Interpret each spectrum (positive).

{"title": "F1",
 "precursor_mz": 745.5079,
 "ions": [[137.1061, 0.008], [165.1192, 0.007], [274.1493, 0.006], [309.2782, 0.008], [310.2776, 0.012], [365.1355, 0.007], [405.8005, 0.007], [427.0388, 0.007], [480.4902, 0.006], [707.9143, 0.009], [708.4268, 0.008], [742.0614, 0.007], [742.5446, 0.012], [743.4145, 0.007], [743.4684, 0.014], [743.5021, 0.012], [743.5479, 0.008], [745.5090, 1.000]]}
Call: Ion formula probably C38H74NaO12+. This scan alone may not settle the call. RT 7.5 min.

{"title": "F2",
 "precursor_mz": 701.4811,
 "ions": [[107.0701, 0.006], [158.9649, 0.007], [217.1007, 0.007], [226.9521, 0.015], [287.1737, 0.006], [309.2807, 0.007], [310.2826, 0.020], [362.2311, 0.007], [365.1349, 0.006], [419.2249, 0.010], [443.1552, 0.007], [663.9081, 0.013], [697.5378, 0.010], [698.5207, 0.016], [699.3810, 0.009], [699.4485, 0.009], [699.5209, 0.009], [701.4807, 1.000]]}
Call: Ion formula probably C36H70NaO11+. This scan alone may not settle the call. RT 7.6 min.

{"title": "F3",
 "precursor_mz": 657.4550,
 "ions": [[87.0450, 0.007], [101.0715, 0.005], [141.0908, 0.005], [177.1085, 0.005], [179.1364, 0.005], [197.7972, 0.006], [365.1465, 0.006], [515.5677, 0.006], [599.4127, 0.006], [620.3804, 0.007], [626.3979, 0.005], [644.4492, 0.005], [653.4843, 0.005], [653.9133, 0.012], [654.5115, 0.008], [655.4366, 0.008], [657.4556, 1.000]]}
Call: Ion formula probably C34H66NaO10+. This ion alone may not settle the call. RT 7.6 min.

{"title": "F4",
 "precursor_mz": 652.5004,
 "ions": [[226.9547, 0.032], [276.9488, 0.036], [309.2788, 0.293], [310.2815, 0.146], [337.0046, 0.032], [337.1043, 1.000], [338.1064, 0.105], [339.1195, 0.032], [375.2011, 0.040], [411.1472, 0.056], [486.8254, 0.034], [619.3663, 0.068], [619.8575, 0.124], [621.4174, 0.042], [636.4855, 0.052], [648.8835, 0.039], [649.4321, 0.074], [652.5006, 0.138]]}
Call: Composition C34H70NO10+; not identified further. This scan alone may not settle the call. RT 7.6 min.

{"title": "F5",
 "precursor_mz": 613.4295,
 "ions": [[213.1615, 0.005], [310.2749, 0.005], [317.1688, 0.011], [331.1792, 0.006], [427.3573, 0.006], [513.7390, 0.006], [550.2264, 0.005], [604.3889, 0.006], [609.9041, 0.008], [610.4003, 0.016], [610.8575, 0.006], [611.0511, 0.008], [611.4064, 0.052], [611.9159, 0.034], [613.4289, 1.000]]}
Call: Ion formula probably C32H62NaO9+. This ion alone may not settle the call. RT 7.6 min.

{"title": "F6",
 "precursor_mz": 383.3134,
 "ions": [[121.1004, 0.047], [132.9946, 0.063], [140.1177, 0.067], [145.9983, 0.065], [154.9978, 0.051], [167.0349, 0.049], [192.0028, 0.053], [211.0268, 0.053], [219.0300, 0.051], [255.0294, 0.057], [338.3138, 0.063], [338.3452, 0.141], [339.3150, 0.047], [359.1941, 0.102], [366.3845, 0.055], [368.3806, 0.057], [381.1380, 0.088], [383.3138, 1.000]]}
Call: Small ions: 140.1177 C7H14N3+. No formula scored well. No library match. RT 7.6 min.

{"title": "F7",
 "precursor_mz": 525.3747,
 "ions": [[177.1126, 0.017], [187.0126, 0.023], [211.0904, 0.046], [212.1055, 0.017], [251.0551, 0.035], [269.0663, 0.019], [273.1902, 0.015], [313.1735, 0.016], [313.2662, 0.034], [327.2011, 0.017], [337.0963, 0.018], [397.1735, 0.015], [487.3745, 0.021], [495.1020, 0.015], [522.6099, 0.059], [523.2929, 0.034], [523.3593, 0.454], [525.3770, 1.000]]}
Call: Composition C28H54NaO7+; not identified further. This scan alone may not settle the call. RT 7.7 min.

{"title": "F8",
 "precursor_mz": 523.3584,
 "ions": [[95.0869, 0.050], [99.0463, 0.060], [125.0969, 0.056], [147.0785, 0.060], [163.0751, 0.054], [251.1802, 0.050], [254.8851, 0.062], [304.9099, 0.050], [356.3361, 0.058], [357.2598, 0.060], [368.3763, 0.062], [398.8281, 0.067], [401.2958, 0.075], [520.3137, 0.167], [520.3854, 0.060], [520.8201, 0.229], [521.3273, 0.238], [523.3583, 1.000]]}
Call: Ion formula probably C28H52NaO7+. This scan alone may not settle the call. RT 7.7 min.

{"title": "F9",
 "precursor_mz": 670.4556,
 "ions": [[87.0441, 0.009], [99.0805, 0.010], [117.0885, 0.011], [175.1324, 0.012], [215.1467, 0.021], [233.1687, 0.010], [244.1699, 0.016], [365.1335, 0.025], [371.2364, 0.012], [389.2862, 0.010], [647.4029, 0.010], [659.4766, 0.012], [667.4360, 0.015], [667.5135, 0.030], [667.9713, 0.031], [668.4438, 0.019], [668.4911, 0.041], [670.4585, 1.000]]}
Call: Small ions: 99.0805 C6H11O+, 87.0441 C4H7O2+. No formula scored well. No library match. RT 7.8 min.

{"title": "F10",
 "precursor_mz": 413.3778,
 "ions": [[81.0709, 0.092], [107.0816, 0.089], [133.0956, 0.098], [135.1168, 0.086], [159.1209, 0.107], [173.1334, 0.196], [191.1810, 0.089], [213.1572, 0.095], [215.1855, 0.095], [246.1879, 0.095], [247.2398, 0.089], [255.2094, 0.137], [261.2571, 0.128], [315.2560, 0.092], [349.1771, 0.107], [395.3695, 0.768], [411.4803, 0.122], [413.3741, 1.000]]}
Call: Small ions: 135.1168 C10H15+, 107.0816 C3H11N2O2+. No formula scored well. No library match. RT 7.8 min.

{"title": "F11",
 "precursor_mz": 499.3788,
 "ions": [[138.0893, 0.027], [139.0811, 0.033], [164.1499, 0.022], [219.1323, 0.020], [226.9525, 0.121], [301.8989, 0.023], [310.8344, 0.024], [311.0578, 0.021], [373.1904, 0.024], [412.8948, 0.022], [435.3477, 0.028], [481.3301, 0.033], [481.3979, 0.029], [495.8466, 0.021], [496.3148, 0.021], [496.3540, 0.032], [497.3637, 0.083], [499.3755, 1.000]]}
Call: Ion formula probably C32H51O4+. This scan alone may not settle the call. RT 7.8 min.

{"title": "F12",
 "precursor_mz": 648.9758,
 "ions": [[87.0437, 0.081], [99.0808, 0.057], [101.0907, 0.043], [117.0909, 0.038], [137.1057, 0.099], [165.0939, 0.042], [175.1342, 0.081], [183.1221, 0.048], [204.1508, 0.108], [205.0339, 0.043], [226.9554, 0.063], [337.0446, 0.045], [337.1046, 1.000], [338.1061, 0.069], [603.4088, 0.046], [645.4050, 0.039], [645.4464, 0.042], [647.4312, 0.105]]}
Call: Small ions: 99.0808 C6H11O+, 87.0437 C4H7O2+. No formula scored well. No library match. RT 7.8 min.

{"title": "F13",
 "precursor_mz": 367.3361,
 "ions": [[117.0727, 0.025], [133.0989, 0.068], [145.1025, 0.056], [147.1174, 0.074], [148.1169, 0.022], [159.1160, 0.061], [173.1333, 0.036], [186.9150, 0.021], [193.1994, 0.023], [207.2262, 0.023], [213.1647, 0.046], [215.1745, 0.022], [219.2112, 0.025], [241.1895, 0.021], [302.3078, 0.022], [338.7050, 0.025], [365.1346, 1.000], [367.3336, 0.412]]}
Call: Composition C27H43+; not identified further. This scan alone may not settle the call. Some main peaks are unassigned, so the spectrum may be mixed. RT 7.9 min.

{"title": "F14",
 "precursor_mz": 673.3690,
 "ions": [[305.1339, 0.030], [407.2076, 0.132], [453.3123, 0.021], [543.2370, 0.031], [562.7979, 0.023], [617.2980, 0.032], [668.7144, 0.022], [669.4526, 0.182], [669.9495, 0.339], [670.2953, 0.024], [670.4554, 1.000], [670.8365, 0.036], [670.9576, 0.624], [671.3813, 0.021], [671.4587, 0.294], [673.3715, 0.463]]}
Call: Ion formula probably C39H54NaO8+. This ion alone may not settle the call. Some main peaks are unassigned, so the spectrum may be mixed. RT 7.9 min.

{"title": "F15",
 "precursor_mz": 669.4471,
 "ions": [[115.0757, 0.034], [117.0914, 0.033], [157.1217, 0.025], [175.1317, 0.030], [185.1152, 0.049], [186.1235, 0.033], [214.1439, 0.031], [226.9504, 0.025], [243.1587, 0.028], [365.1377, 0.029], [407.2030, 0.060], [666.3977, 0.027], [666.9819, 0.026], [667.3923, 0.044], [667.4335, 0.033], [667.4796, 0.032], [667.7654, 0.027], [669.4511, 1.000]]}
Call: Small ions: 157.1217 C9H17O2+. No formula scored well. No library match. RT 7.9 min.

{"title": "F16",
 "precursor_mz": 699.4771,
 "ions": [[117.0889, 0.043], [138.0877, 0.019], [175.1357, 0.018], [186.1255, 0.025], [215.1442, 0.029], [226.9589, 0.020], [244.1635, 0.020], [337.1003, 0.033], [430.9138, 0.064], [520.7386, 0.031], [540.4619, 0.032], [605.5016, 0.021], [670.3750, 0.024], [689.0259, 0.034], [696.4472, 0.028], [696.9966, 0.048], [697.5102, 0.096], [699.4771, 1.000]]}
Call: Ion formula probably C40H68NaO8+. This ion alone may not settle the call. RT 7.9 min.

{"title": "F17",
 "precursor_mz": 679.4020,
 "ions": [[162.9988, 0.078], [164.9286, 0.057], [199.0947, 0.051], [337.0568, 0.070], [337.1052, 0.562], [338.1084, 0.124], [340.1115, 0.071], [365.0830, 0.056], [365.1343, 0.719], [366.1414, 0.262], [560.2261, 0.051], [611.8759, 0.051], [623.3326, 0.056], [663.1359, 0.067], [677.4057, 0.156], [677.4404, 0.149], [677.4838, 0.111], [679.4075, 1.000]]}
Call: Ion formula probably C37H59O11+. This scan alone may not settle the call. RT 7.9 min.

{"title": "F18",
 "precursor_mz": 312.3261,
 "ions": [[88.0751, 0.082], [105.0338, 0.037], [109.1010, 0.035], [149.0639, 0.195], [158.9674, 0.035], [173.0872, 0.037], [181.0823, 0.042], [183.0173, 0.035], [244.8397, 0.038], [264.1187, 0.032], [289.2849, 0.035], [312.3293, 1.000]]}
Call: Small ions: 109.1010 C8H13+, 88.0751 C4H10NO+. No formula scored well. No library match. RT 8.0 min.

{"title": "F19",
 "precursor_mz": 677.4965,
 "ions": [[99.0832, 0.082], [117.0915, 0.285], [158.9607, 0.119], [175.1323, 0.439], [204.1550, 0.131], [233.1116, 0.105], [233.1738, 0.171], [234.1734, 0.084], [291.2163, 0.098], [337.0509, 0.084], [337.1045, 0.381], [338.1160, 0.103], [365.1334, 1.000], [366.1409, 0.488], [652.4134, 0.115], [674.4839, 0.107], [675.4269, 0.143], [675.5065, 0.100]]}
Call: Ion formula probably C40H69O8+. This scan alone may not settle the call. RT 8.0 min.

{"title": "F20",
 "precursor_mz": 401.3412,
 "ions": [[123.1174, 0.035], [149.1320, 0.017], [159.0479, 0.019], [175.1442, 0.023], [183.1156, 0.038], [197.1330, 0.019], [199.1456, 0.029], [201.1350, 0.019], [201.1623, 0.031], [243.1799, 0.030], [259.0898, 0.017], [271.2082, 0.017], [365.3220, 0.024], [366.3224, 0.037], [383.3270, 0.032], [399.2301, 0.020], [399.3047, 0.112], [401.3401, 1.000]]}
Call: C27H45O2+; most likely C27H44O2 as [M+H]+. No structure assigned. RT 8.0 min.

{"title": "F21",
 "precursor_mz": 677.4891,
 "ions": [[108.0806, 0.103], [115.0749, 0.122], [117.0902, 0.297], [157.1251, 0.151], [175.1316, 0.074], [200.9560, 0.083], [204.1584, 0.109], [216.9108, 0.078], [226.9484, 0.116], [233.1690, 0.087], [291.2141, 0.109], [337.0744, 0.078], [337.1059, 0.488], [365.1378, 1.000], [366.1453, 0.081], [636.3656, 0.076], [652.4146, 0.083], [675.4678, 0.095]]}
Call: Small ions: 115.0749 C6H11O2+, 108.0806 C7H10N+. No formula scored well. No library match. RT 8.0 min.

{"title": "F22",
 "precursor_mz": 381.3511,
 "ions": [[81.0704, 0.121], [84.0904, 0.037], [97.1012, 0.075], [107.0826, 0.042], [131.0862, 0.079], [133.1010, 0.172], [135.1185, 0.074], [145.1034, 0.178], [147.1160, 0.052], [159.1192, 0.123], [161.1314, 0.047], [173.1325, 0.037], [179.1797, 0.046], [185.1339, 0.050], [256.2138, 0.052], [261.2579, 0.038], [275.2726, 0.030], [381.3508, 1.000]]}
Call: Composition C28H45+; not identified further. This scan alone may not settle the call. RT 8.1 min.

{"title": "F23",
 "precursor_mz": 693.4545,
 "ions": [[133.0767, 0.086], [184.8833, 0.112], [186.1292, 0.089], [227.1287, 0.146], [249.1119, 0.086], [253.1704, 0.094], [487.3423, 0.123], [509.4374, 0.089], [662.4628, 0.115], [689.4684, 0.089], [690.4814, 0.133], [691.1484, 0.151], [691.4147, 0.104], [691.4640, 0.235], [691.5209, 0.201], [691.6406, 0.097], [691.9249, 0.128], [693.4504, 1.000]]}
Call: Composition C37H66NaO10+; not identified further. This scan alone may not settle the call. RT 8.1 min.

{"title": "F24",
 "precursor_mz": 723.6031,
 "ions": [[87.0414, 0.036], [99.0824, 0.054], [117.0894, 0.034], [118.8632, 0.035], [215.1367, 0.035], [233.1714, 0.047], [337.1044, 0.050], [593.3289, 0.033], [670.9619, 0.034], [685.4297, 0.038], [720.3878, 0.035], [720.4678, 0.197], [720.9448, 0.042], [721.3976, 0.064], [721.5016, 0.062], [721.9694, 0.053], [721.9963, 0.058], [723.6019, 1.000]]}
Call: Ion formula probably C44H80N2NaO4+. This ion alone may not settle the call. RT 8.1 min.

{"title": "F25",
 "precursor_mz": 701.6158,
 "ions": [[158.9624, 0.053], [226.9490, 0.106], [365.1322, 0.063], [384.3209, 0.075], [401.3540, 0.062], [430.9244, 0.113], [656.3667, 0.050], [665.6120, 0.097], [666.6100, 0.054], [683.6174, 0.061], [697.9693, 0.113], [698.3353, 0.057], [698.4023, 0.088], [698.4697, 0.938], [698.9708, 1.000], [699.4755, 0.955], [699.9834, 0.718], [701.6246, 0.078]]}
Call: Ion formula probably C44H81N2O4+. This scan alone may not settle the call. Some main peaks are unassigned, so the spectrum may be mixed. RT 8.1 min.

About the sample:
Source: Homo sapiens
Acquired on: maXis
Material: feces
Study: Danone fermentation study
Keywords: fecal, fermentation, fermented foods
